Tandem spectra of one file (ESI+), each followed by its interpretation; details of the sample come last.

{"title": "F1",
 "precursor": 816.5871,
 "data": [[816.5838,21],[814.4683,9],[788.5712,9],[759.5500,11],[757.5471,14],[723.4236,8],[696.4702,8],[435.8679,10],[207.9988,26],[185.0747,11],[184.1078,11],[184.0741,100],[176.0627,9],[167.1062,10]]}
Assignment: Tentative composition C46H84NNaO7P+. This ion alone may not settle the call. Retention time: 199 s.
Peak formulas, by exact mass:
816.5838 = precursor
759.5500 = C43H79NNaO6P+•
757.5471 = C44H79NaO6P+
207.9988 = C3H8NNaO6P+
167.1062 = C10H15O2+

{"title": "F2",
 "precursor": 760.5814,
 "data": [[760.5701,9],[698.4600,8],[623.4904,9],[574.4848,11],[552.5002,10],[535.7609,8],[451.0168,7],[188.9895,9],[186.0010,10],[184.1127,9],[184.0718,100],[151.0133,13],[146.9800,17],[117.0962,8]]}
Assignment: Probably PC 34:1, C42H82NO8P, as [M+H]+. Retention time: 227 s.
Peak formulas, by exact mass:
552.5002 = C34H66NO4+
184.1127 = C13H14N+

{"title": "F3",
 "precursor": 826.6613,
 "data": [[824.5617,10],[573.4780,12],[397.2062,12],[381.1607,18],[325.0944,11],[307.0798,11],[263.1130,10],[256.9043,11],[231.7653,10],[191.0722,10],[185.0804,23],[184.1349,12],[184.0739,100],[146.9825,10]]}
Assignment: No confident match or formula. Retention time: 217 s.

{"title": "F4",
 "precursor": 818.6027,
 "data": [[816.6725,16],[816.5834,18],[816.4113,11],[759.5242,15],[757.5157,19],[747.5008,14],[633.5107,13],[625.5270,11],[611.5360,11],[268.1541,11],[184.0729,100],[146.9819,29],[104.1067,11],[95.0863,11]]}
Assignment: No confident match or formula. Retention time: 176 s.

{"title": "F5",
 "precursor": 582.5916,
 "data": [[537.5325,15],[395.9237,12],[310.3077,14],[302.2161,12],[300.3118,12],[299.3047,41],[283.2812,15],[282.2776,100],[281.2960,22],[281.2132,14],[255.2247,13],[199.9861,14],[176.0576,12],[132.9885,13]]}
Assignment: Tentative composition C36H76N3O2+. This ion alone may not settle the call. Retention time: 202 s.

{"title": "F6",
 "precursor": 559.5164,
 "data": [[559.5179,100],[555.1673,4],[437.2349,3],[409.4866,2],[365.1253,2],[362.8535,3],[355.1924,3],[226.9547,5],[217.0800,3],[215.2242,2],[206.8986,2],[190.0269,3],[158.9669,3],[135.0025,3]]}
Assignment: Tentative composition C34H68N2NaO2+. This ion alone may not settle the call. Retention time: 206 s.

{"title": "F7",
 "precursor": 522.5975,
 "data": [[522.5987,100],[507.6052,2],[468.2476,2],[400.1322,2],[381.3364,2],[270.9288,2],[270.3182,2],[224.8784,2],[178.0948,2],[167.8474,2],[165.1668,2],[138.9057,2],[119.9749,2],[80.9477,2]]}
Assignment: Tentative composition C36H76N+. Retention time: 205 s.

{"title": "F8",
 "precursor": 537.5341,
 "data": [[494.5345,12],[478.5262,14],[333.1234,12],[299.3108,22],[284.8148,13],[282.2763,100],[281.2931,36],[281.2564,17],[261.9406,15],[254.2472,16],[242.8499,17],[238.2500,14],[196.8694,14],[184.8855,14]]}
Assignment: Tentative composition C34H69N2O2+. A better scan would help confirm this. Much of the strong signal is not assigned to this ion. Retention time: 200 s.

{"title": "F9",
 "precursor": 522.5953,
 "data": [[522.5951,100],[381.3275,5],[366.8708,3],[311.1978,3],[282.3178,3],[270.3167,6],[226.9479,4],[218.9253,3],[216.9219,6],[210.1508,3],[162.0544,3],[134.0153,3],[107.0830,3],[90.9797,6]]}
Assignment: Tentative composition C36H76N+. Retention time: 236 s.

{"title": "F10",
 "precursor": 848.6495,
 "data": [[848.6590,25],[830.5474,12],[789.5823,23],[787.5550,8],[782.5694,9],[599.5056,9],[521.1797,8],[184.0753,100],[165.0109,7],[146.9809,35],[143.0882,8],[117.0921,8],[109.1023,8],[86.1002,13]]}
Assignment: Tentatively the lipid PC O-42:6 (C50H90NO7P, [M+H]+). Retention time: 145 s.
Peak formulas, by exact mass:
848.6590 = precursor
789.5823 = C47H82O7P+
599.5056 = C39H67O4+
117.0921 = C6H13O2+
109.1023 = C8H13+

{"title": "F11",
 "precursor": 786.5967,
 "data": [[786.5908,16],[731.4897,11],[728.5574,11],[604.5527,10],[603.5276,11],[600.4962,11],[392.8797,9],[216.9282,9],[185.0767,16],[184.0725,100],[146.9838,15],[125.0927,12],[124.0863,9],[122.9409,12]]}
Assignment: Tentative composition C44H85NO8P+. Likely class: Glycerophospholipids. Retention time: 245 s.
Peak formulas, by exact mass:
728.5574 = C41H79NO7P+

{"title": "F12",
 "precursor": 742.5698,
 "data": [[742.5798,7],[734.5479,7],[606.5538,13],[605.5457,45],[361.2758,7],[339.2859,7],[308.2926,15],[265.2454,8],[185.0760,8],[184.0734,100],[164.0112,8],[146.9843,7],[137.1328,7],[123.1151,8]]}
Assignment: Likely formula C42H80NO7P ([M+H]+, ion C42H81NO7P+). A better scan would help confirm this. Retention time: 173 s.
Peak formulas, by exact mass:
742.5798 = precursor
308.2926 = C20H38NO+
164.0112 = C4H7NO4P+
137.1328 = C10H17+

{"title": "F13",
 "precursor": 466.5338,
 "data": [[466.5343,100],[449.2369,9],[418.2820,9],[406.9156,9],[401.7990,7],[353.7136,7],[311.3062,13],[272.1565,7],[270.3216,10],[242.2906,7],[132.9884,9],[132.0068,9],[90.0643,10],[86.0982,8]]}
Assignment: Tentative composition C32H68N+. A better scan would help confirm this. Retention time: 124 s.

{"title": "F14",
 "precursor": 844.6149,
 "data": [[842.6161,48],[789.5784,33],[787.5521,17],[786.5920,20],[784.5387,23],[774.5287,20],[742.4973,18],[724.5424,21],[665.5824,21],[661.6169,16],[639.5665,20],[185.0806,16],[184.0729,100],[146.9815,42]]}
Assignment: No confident match or formula. Retention time: 142 s.

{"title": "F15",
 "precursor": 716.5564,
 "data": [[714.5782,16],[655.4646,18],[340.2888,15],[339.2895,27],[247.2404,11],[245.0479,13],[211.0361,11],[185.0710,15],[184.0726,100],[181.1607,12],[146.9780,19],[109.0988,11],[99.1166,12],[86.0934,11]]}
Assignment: Tentatively the lipid PC O-32:2 (C40H78NO7P, [M+H]+). Retention time: 160 s.
Peak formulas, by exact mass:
339.2895 = C21H39O3+
247.2404 = C18H31+
211.0361 = C6H12O6P+
99.1166 = C7H15+

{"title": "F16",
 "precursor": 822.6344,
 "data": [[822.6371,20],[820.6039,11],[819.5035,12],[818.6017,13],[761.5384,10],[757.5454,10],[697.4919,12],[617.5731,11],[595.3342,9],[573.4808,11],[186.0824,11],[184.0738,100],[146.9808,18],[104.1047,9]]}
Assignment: Probably PC O-40:5, C48H88NO7P, as [M+H]+. Retention time: 170 s.

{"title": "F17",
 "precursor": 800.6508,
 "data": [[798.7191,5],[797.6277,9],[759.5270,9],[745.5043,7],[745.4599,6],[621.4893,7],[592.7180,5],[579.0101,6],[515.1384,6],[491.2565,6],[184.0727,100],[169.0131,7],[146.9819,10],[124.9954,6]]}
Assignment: Probably PC O-38:2, C46H90NO7P, as [M+H]+. Retention time: 166 s.
Peak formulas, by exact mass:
621.4893 = C34H70O7P+

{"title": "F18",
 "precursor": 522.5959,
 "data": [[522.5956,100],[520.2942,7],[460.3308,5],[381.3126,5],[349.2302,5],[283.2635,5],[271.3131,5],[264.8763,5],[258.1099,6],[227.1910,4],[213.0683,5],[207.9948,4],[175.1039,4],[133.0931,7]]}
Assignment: Tentative composition C36H76N+. Retention time: 122 s.

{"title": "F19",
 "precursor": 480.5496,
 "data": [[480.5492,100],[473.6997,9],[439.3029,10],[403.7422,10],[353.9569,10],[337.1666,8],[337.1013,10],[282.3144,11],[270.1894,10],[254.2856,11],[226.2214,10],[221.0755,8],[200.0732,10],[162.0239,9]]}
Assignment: Tentative composition C33H70N+. Retention time: 151 s.

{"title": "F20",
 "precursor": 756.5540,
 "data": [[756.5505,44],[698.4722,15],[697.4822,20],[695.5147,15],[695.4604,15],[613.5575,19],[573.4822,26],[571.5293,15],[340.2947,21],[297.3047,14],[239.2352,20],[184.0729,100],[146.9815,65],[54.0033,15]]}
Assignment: Probably PC 34:3, C42H78NO8P, as [M+H]+. Retention time: 209 s.
Peak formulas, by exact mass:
756.5505 = precursor
698.4722 = C38H69NO8P+
697.4822 = C39H70O8P+
613.5575 = C41H73O3+
571.5293 = C35H71O5+
239.2352 = C16H31O+

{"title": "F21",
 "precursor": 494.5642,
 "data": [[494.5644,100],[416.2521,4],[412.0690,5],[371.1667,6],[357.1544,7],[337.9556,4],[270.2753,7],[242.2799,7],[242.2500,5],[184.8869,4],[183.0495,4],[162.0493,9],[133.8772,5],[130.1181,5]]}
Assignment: Tentative composition C34H72N+. Retention time: 220 s.

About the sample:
Mass spectrometer: maXis
Method: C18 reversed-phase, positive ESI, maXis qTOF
Run type: blank
Study: Cross Sectional CF Sputum Samples
Accession: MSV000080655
